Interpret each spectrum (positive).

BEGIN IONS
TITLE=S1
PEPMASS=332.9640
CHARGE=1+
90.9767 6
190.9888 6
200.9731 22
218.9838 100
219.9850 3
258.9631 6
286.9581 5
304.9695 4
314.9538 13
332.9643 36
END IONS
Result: Reads as inorganic or metal-containing ion. Confidence 0.80. Observed at 0.6 min.

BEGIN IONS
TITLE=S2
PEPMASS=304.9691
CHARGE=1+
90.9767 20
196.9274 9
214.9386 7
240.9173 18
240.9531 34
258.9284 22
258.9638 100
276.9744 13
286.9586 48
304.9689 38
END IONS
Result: Reads as inorganic or metal-containing ion. Confidence 0.80. Observed at 0.6 min.

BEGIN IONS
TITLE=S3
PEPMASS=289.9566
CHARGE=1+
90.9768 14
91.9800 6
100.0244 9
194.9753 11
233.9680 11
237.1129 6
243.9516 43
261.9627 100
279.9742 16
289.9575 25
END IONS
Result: Reads as inorganic or metal-containing ion. Confidence 0.80. Observed at 0.6 min.

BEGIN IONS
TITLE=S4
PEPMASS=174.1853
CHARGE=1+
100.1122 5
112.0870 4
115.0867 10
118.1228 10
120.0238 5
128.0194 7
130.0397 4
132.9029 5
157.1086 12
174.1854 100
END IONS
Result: Ion C10H24NO+, likely [M+H]+ of C10H23NO; structure open. Observed at 0.6 min.

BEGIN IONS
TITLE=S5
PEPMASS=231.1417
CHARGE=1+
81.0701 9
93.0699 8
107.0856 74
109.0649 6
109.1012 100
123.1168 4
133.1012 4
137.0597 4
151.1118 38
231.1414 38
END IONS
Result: Ion formula probably C12H23O2S+. A better scan would help confirm this. Confidence 0.90. Observed at 0.7 min.
Fragment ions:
  81.0701 C6H9+
  93.0699 C7H9+
  107.0856 C8H11+
  109.0649 C7H9O+
  109.1012 C8H13+
  151.1118 C10H15O+ (loss of C2H8OS)
  231.1414 precursor

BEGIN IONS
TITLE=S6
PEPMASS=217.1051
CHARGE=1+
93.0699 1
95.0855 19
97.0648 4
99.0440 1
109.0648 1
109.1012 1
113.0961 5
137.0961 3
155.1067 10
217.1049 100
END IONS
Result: Low-mass fragments fit 113.0961 C7H13O+, 109.1012 C8H13+, 99.0440 C5H7O2+, 97.0648 C6H9O+, 95.0855 C7H11+, 93.0699 C7H9+. No formula scored well. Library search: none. Observed at 0.7 min.

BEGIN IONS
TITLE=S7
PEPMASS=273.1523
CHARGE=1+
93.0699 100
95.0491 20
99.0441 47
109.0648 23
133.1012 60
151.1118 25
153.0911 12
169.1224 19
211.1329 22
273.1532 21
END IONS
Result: Ion formula probably C14H25O3S+. Confidence 0.76. Observed at 0.7 min.
Fragment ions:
  93.0699 C7H9+
  95.0491 C6H7O+
  99.0441 C5H7O2+
  109.0648 C7H9O+
  133.1012 C10H13+
  151.1118 C10H15O+
  153.0911 C9H13O2+
  169.1224 C10H17O2+
  211.1329 C12H19O3+ (loss of C2H6S)
  273.1532 precursor

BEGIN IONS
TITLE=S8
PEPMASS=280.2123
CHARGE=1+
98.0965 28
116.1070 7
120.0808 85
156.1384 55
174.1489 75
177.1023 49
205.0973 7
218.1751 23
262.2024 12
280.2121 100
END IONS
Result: Ion C13H30NO5+, likely [M+H]+ of C13H29NO5; structure open. Confidence 0.87. Observed at 0.7 min.
Fragment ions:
  98.0965 C6H12N+
  116.1070 C6H14NO+
  120.0808 C8H10N+
  174.1489 C9H20NO2+
  218.1751 C11H24NO3+ (loss of C2H6O2)
  262.2024 C13H28NO4+ (loss of H2O)
  280.2121 precursor

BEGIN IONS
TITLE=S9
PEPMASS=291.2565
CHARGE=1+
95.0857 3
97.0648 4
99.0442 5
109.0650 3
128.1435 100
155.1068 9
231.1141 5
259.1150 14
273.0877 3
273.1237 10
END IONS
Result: Low-mass fragments fit 128.1435 C8H18N+. No formula scored well. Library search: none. Observed at 0.7 min.

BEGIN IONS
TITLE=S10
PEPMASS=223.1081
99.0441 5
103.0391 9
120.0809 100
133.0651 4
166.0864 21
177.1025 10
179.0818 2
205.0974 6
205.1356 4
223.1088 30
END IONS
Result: [M+H]+ of C11H14N2O3; a weak lead is Glycyl-phenylalanine, NCC(=O)NC(Cc1ccccc1)C(=O)O or something close to it. Likely class: Carboxylic acids and derivatives. Confidence 0.53. Observed at 0.7 min.
Possible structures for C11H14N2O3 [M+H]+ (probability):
  38% Glycyl-phenylalanine, NCC(=O)NC(Cc1ccccc1)C(=O)O
  62% none of these
Fragment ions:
  99.0441 C5H7O2+
  103.0391 C4H7O3+
  120.0809 C8H10N+
  166.0864 C9H12NO2+ (loss of C2H3NO)
  177.1025 C10H13N2O+ (loss of CH2O2)
  205.0974 C11H13N2O2+ (loss of H2O)
  223.1088 precursor

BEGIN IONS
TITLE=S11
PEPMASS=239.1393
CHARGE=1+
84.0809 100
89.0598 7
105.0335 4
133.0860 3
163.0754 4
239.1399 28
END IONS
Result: Ion formula probably C12H19N2O3+. Confidence 0.71. Observed at 0.9 min.
Fragment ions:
  84.0809 C5H10N+
  105.0335 C7H5O+
  239.1399 precursor

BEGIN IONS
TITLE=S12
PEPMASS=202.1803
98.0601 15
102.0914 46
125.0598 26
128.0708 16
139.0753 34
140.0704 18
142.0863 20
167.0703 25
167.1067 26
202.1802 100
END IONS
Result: Ion formula probably C11H24NO2+. Observed at 0.9 min.

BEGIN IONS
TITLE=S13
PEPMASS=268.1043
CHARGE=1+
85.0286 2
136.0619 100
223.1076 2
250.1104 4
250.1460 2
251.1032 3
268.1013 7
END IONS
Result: [M+H]+ of C10H13N5O4, probably Adenosine, Nc1ncnc2c1ncn2C1OC(CO)C(O)C1O. Likely class: Purine nucleosides. Confidence 0.71. Observed at 1.0 min.
Possible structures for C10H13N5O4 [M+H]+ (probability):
  71% Adenosine, Nc1ncnc2c1ncn2C1OC(CO)C(O)C1O
  29% none of these
Fragment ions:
  136.0619 C5H6N5+ protonated adenine
  268.1013 precursor

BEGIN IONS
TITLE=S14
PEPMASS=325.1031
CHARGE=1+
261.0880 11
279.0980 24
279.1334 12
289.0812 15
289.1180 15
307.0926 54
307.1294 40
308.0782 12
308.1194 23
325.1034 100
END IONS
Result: Ion C14H17N2O7+, likely [M+H]+ of C14H16N2O7; structure open. Confidence 0.72. Observed at 1.0 min.
Fragment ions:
  261.0880 C13H13N2O4+ (loss of CH2O2 + H2O)
  279.0980 C13H15N2O5+ (loss of CH2O2)
  289.0812 C14H13N2O5+ (loss of 2 H2O)
  307.0926 C14H15N2O6+ (loss of H2O)
  325.1034 precursor

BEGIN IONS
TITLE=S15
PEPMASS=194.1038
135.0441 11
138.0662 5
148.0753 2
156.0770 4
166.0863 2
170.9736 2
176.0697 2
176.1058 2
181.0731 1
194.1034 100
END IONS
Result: Ion formula probably C8H12N5O+. Observed at 1.1 min.

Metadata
Source given for the study: environmental samples
MS platform: Q Exactive
Study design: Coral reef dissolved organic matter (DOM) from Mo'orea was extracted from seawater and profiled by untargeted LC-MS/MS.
Setting: coral reef, Mo'orea
Material: seawater DOM (PPL extract)
Method: Q Exactive LC-MS/MS, PPL extract
Dataset: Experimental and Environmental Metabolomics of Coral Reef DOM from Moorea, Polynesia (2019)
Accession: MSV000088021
